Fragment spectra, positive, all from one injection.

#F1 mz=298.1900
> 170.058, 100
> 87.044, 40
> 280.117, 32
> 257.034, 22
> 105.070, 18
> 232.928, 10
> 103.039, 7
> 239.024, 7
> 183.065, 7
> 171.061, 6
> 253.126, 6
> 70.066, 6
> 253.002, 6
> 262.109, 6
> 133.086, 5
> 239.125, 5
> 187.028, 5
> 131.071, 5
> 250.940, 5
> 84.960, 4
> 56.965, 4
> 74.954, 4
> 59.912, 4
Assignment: Low-mass fragments fit 105.070 C8H9+, 87.044 C4H7O2+, 70.066 C4H8N+. Retention time: 1.1 min.

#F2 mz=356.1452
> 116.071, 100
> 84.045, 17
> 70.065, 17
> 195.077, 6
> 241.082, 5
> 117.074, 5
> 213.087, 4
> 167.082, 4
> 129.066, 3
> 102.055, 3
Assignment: Likely formula C15H21N3O7 ([M+H]+, ion C15H22N3O7+). Estimated probability 0.73. Retention time: 0.9 min.
Peak formulas, by exact mass: m/z 70.065 C4H8N+ | m/z 84.045 C4H6NO+ | m/z 116.071 C5H10NO2+ | m/z 195.077 C9H11N2O3+ loss of C6H11NO4 | m/z 213.087 C9H13N2O4+ loss of C6H9NO3 | m/z 241.082 C10H13N2O5+ loss of C5H9NO2
Ranked candidates: Glu-Glu-Pro, NC(CCC(=O)O)C(=O)NC(CCC(=O)O)C(=O)N1CCCC1C(=O)O as [M+H-H2O]+, p=0.18 | O=C(O)CCC(NC(=O)C1CCC(=O)N1)C(=O)N1CCCC1C(=O)O as [M+H]+ (in silico), p=0.13 | not listed, p=0.69

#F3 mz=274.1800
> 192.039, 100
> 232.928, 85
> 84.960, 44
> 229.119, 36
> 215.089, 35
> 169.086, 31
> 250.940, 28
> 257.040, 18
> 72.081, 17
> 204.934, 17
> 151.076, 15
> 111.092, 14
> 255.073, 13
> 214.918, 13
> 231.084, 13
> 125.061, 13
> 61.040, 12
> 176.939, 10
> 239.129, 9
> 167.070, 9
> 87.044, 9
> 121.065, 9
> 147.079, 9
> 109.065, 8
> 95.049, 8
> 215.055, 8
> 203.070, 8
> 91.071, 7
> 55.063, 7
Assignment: Tentative composition C17H24NO2+. Much of the strong signal is not assigned to this ion. Retention time: 1.1 min.

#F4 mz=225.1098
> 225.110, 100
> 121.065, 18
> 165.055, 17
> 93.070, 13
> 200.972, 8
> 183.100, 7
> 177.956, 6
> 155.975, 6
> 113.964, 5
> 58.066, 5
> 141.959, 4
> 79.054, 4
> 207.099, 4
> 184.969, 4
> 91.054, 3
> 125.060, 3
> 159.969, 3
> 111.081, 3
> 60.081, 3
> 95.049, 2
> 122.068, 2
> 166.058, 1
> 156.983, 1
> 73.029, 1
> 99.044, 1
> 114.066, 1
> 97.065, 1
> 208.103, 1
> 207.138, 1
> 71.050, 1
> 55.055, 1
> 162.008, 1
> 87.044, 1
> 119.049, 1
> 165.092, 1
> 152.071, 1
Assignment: Likely formula C10H18O4 ([M+Na]+, ion C10H18NaO4+). Retention time: 1.1 min.

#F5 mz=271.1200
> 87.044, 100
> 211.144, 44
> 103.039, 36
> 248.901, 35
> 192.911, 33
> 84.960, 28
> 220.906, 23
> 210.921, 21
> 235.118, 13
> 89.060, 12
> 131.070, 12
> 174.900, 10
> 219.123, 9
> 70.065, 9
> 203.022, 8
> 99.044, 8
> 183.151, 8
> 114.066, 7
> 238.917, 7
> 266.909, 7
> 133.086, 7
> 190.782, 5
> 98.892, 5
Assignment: Low-mass fragments fit 89.060 C4H9O2+, 87.044 C4H7O2+, 70.065 C4H8N+. Retention time: 1.0 min.

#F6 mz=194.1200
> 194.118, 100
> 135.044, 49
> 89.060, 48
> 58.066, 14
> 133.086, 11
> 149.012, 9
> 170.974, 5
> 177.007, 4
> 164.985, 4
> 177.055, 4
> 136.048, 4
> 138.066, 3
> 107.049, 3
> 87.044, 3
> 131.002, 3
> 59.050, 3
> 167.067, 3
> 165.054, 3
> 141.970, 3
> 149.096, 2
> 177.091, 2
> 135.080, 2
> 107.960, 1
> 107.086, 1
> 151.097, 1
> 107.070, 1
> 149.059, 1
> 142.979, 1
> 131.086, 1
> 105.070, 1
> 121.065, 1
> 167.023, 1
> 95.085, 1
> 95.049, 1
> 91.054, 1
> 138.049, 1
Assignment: Likely formula C11H15NO2 ([M+H]+, ion C11H16NO2+). Estimated probability 0.85. Retention time: 1.1 min.
Peak formulas, by exact mass: m/z 58.066 C3H8N+ loss of C8H8O2 | m/z 59.050 C3H7O+ loss of C8H9NO | m/z 87.044 C4H7O2+ loss of C7H9N | m/z 107.049 C7H7O+ loss of C4H9NO | m/z 135.044 C8H7O2+ loss of C3H9N | m/z 135.080 C9H11O+ loss of C2H5NO | m/z 149.096 C10H13O+ loss of CH3NO | m/z 177.091 C11H13O2+ loss of NH3 | m/z 194.118 C11H16NO2+ precursor

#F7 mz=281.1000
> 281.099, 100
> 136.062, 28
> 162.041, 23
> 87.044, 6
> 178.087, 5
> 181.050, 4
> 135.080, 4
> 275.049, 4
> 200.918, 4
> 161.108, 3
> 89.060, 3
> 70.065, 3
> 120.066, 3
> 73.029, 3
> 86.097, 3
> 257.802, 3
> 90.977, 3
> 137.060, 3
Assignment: Likely formula C10H12N6O4 ([M+H]+, ion C10H13N6O4+). Estimated probability 0.75. Retention time: 1.1 min.
Peak formulas, by exact mass: m/z 70.065 C4H8N+ | m/z 73.029 C3H5O2+ | m/z 87.044 C4H7O2+ loss of C6H6N6O2 | m/z 89.060 C4H9O2+ loss of C6H4N6O2 | m/z 120.066 C4H10NO3+ loss of C6H3N5O | m/z 136.062 C5H6N5+ loss of C5H7NO4 | m/z 162.041 C6H4N5O+ loss of C4H9NO3 | m/z 281.099 C10H13N6O4+ precursor

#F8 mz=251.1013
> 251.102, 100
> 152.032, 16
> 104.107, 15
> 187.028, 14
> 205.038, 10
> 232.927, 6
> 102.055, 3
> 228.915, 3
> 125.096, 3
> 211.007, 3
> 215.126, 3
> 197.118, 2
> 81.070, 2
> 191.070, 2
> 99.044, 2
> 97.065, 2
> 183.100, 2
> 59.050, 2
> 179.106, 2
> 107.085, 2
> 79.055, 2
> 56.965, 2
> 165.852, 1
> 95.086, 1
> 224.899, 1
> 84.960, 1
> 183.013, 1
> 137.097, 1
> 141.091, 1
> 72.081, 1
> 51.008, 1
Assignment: Likely formula C10H16N2O4 ([M+Na]+, ion C10H16N2NaO4+). Another ion of the same compound would help confirm this. Estimated probability 0.81. Retention time: 1.0 min.
Peak formulas, by exact mass: m/z 51.008 H3O3+ | m/z 59.050 C3H7O+ loss of C7H9N2NaO3 | m/z 72.081 C4H10N+ loss of C6H6NNaO4 | m/z 79.055 C6H7+ loss of C4H9N2NaO4 | m/z 81.070 C6H9+ loss of C4H7N2NaO4 | m/z 95.086 C7H11+ loss of C3H5N2NaO4 | m/z 97.065 C6H9O+ loss of C4H7N2NaO3 | m/z 99.044 C5H7O2+ loss of C5H9N2NaO2 | m/z 102.055 C4H8NO2+ loss of C6H8NNaO2 | m/z 104.107 C5H14NO+ loss of C5H2NNaO3 | m/z 107.085 C8H11+ loss of C2H5N2NaO4 | m/z 125.096 C8H13O+ loss of C2H3N2NaO3 | m/z 137.097 C9H13O+ loss of CH3N2NaO3 | m/z 141.091 C8H13O2+ loss of C2H3N2NaO2 | m/z 152.032 C5H7NNaO3+ loss of C5H9NO | m/z 179.106 C9H16NaO2+ loss of CN2O2 | m/z 183.100 C8H16NaO3+ loss of C2N2O | m/z 251.102 C10H16N2NaO4+ precursor

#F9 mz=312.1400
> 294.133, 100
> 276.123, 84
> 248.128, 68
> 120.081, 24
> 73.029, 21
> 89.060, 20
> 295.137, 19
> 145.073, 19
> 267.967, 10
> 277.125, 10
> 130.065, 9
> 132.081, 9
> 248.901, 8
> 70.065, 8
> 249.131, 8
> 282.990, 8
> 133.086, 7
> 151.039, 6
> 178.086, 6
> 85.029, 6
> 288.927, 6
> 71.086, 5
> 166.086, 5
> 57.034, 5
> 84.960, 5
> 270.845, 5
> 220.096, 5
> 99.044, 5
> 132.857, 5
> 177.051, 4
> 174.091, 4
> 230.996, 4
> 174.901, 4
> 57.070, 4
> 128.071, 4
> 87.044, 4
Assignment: Low-mass fragments fit 132.081 C9H10N+, 130.065 C9H8N+, 120.081 C8H10N+, 89.060 C4H9O2+, 85.029 C4H5O2+, 73.029 C3H5O2+, 71.086 C5H11+, 70.065 C4H8N+, 57.034 C3H5O+. Possible markers: 120.081 (phenylalanine immonium), 89.060 (polyethylene glycol unit). Retention time: 0.9 min.

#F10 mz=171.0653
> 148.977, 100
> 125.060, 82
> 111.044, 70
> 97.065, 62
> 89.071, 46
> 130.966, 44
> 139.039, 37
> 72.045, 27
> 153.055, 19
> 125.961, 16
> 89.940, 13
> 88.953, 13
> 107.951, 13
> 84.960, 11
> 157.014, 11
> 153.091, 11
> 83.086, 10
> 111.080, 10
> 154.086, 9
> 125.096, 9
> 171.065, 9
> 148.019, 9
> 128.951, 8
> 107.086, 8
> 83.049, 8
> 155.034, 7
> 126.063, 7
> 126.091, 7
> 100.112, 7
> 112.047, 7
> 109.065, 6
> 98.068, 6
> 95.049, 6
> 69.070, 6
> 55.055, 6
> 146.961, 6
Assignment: Likely formula C8H10O4 ([M+H]+, ion C8H11O4+). Retention time: 1.0 min.

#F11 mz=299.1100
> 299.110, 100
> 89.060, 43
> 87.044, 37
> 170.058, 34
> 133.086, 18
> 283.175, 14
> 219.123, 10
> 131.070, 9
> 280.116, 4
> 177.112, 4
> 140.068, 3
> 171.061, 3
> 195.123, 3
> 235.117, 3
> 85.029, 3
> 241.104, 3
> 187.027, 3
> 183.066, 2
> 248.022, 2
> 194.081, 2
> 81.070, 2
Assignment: Tentative composition C12H20NaO7+. Another ion of the same compound would help confirm this. Estimated probability 0.54. Retention time: 1.0 min.
Peak formulas, by exact mass: m/z 81.070 C6H9+ | m/z 85.029 C4H5O2+ | m/z 87.044 C4H7O2+ | m/z 89.060 C4H9O2+ | m/z 131.070 C6H11O3+ loss of C6H9NaO4 | m/z 133.086 C6H13O3+ loss of C6H7NaO4 | m/z 170.058 C8H10O4+• | m/z 177.112 C8H17O4+ loss of C4H3NaO3 | m/z 183.066 C9H11O4+ loss of C3H9NaO3 | m/z 195.123 C8H19O5+ loss of C4HNaO2 | m/z 219.123 C10H19O5+ loss of C2HNaO2 | m/z 235.117 C10H19O6+ loss of C2HNaO | m/z 241.104 C10H18NaO5+ loss of C2H2O2 | m/z 299.110 C12H20NaO7+ precursor

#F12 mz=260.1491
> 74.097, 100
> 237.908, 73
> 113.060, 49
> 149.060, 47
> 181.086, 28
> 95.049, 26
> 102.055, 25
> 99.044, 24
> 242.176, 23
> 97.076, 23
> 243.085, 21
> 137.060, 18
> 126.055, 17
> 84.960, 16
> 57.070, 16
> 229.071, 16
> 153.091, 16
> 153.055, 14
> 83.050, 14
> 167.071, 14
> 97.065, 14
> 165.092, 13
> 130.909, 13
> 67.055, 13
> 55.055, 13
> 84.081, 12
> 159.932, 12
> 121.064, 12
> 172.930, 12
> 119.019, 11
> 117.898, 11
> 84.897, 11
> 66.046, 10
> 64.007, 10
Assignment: Tentative composition C12H22NO5+. Estimated probability 0.80. Retention time: 0.9 min.
Peak formulas, by exact mass: m/z 55.055 C4H7+ | m/z 57.070 C4H9+ | m/z 67.055 C5H7+ loss of C7H15NO5 | m/z 74.097 C4H12N+ loss of C8H10O5 | m/z 83.050 C5H7O+ loss of C7H15NO4 | m/z 84.081 C5H10N+ loss of C7H12O5 | m/z 95.049 C6H7O+ loss of C6H15NO4 | m/z 97.065 C6H9O+ loss of C6H13NO4 | m/z 99.044 C5H7O2+ loss of C7H15NO3 | m/z 102.055 C4H8NO2+ loss of C8H14O3 | m/z 113.060 C6H9O2+ loss of C6H13NO3 | m/z 121.064 C8H9O+ loss of C4H13NO4 | m/z 126.055 C6H8NO2+ loss of C6H14O3 | m/z 137.060 C8H9O2+ loss of C4H13NO3 | m/z 149.060 C9H9O2+ loss of C3H13NO3 | m/z 153.091 C9H13O2+ loss of C3H9NO3 | m/z 165.092 C10H13O2+ loss of C2H9NO3 | m/z 167.071 C9H11O3+ loss of C3H11NO2 | m/z 181.086 C10H13O3+ loss of C2H9NO2

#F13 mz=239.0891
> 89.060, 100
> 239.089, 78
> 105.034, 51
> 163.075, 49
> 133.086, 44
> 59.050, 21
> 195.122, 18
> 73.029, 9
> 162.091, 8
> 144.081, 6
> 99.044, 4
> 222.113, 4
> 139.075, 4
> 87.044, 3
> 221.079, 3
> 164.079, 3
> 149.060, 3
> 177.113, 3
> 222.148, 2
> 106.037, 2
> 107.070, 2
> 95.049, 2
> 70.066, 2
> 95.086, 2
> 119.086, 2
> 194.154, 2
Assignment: Tentative composition C10H16NaO5+. This scan alone may not settle the call. Estimated probability 0.79. Retention time: 1.0 min.
Peak formulas, by exact mass: m/z 59.050 C3H7O+ loss of C7H9NaO4 | m/z 73.029 C3H5O2+ loss of C7H11NaO3 | m/z 89.060 C4H9O2+ loss of C6H7NaO3 | m/z 105.034 C7H5O+ loss of C3H11NaO4 | m/z 133.086 C6H13O3+ loss of C4H3NaO2 | m/z 163.075 C10H11O2+ loss of H5NaO3 | m/z 239.089 C10H16NaO5+ precursor

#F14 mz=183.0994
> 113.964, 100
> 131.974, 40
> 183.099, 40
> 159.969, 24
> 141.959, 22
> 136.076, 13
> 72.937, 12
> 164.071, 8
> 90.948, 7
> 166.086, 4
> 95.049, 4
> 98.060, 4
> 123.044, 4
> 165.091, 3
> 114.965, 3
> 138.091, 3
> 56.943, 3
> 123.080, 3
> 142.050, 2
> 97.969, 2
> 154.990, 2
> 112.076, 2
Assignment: Tentative composition C6H11N6O+. This scan alone may not settle the call. Much of the strong signal is not assigned to this ion. Retention time: 1.0 min.

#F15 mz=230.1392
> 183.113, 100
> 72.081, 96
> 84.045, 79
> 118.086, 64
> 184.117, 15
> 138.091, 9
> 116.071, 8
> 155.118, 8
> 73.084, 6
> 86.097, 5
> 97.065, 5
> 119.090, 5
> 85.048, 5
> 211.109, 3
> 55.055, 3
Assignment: Likely formula C11H19NO4 ([M+H]+, ion C11H20NO4+). Likely class: Carboxylic acids and derivatives. Estimated probability 0.90. Retention time: 1.1 min.
Peak formulas, by exact mass: m/z 72.081 C4H10N+ loss of C7H10O4 | m/z 84.045 C4H6NO+ loss of C7H14O3 | m/z 86.097 C5H12N+ loss of C6H8O4 | m/z 97.065 C6H9O+ loss of C5H11NO3 | m/z 116.071 C5H10NO2+ loss of C6H10O2 | m/z 118.086 C5H12NO2+ loss of C6H8O2 | m/z 138.091 C8H12NO+ loss of C3H8O3
Ranked candidates for C11H19NO4 [M+H]+: 3-methyl-2-(5-oxohexanoylamino)butanoic acid, CC(=O)CCCC(=O)NC(C(=O)O)C(C)C, p=0.10 | not listed, p=0.90

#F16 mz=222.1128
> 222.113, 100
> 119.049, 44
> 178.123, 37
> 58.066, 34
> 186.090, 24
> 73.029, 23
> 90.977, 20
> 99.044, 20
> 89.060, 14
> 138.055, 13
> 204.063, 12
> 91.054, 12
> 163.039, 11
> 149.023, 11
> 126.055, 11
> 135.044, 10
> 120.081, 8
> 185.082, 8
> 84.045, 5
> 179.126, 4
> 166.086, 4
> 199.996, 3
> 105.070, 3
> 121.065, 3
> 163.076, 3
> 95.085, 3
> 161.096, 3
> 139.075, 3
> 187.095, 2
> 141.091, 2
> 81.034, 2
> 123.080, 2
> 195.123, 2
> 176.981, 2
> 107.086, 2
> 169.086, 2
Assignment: Tentative composition C12H16NO3+. Estimated probability 0.84. Retention time: 1.0 min.
Peak formulas, by exact mass: m/z 58.066 C3H8N+ loss of C9H8O3 | m/z 73.029 C3H5O2+ loss of C9H11NO | m/z 81.034 C5H5O+ loss of C7H11NO2 | m/z 84.045 C4H6NO+ loss of C8H10O2 | m/z 91.054 C7H7+ loss of C5H9NO3 | m/z 95.085 C7H11+ loss of C5H5NO3 | m/z 99.044 C5H7O2+ loss of C7H9NO | m/z 105.070 C8H9+ loss of C4H7NO3 | m/z 107.086 C8H11+ loss of C4H5NO3 | m/z 119.049 C8H7O+ loss of C4H9NO2 | m/z 120.081 C8H10N+ loss of C4H6O3 | m/z 121.065 C8H9O+ loss of C4H7NO2 | m/z 123.080 C8H11O+ loss of C4H5NO2 | m/z 126.055 C6H8NO2+ loss of C6H8O | m/z 135.044 C8H7O2+ loss of C4H9NO | m/z 138.055 C7H8NO2+ loss of C5H8O | m/z 139.075 C8H11O2+ loss of C4H5NO | m/z 141.091 C8H13O2+ loss of C4H3NO | m/z 149.023 C8H5O3+ loss of C4H11N | m/z 161.096 C11H13O+ loss of CH3NO2 | m/z 163.039 C9H7O3+ loss of C3H9N | m/z 163.076 C10H11O2+ loss of C2H5NO | m/z 166.086 C9H12NO2+ loss of C3H4O | m/z 169.086 C9H13O3+ loss of C3H3N | m/z 178.123 C11H16NO+ loss of CO2 | m/z 222.113 C12H16NO3+ precursor
Ranked candidates for C12H16NO3 [M]+: C[N+](C)(C)CC(=O)c1ccc(C(=O)O)cc1 (in silico), p=0.12 | C[N+](C)(C)C(C(=O)O)C(=O)c1ccccc1 (in silico), p=0.08 | not listed, p=0.80

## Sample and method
Source: Homo sapiens
Instrument: Q Exactive
Study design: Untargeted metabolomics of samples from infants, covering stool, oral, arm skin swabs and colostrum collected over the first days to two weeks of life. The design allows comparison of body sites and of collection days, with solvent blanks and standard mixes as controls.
Material: feces
Extract: ethanol-water (9:1)
Method: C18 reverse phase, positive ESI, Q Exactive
Time: day 2
Repository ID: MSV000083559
